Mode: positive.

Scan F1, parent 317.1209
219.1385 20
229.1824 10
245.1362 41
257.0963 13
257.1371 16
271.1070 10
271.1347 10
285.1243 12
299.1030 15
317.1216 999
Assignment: Ion formula probably C12H22NaO8+. Eluted at 6.3 min.

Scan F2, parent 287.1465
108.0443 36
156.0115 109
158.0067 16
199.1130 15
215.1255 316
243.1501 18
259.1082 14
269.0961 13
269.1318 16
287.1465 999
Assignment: Ion C12H24NaO6+, likely [M+Na]+ of C12H24O6; structure open. Estimated probability 0.87. Eluted at 6.4 min.
Chance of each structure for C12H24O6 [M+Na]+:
3-[2-[2-(2-propoxyethoxy)ethoxy]ethoxy]propanoic acid, CCCOCCOCCOCCOCCC(=O)O 0.49
CC(C)OCCOCCOCCOCCC(=O)O 0.03
CC(O)COC(C)COC(C)COC(C)C(=O)O (in silico) 0.03
none of these 0.45
Assigned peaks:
215.1255: C9H20NaO4+ (C3H4O2 lost)
287.1465: precursor

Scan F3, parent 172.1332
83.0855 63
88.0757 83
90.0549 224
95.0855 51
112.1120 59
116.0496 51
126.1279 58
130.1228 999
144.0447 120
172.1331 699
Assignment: Ion C9H18NO2+, likely [M+H]+ of C9H17NO2; structure open. Estimated probability 0.87. Eluted at 6.2 min.
Assigned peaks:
83.0855: C6H11+ (C3H7NO2 lost)
88.0757: C4H10NO+ (C5H8O lost)
90.0549: C3H8NO2+ (C6H10 lost)
95.0855: C7H11+ (C2H7NO2 lost)
112.1120: C7H14N+ (C2H4O2 lost)
126.1279: C8H16N+ (CH2O2 lost)
130.1228: C7H16NO+ (C2H2O lost)
172.1331: precursor

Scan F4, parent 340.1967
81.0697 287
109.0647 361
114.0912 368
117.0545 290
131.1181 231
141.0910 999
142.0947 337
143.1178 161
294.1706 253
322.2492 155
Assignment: Low-mass fragments fit 143.1178 C7H15N2O+, 131.1181 C6H15N2O+, 117.0545 C5H9O3+, 114.0912 C6H12NO+, 109.0647 C7H9O+, 81.0697 C6H9+. Tentative formulas, best first: C14H30NO8+ 0.20. Eluted at 6.2 min.

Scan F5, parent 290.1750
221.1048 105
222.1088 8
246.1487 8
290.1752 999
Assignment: Ion formula probably C17H24NO3+. Estimated probability 0.83. Eluted at 6.3 min.
Assigned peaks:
221.1048: C12H15NO3+•
246.1487: C15H20NO2+ (C2H4O lost)
290.1752: precursor

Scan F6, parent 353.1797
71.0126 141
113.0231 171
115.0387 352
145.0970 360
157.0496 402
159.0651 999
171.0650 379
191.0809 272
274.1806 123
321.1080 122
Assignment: Low-mass fragments fit 171.0650 C8H11O4+, 159.0651 C7H11O4+, 157.0496 C7H9O4+, 145.0970 C6H13N2O2+, 115.0387 C5H7O3+, 113.0231 C5H5O3+, 71.0126 C3H3O2+. Eluted at 6.1 min.

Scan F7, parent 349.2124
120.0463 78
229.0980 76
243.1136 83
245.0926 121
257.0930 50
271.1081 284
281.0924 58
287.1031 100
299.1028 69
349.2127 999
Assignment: Reads as metal adduct ion. Estimated probability 0.53. Eluted at 6.3 min.

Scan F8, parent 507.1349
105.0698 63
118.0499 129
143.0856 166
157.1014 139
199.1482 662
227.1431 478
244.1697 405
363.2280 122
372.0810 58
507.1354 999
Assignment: Low-mass fragments fit 157.1014 C12H13+, 143.0856 C11H11+, 118.0499 C4H8NO3+, 105.0698 C8H9+. Eluted at 6.1 min.

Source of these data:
Source given for the study: environmental samples
Acquired on: Q Exactive
Study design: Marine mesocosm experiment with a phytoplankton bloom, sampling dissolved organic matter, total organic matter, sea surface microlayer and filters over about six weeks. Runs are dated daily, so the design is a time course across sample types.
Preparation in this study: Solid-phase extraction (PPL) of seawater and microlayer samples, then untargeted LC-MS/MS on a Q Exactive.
Extract: solid-phase extraction (PPL)
Setting: seaspray mesocosm
Material: total organic matter
Study: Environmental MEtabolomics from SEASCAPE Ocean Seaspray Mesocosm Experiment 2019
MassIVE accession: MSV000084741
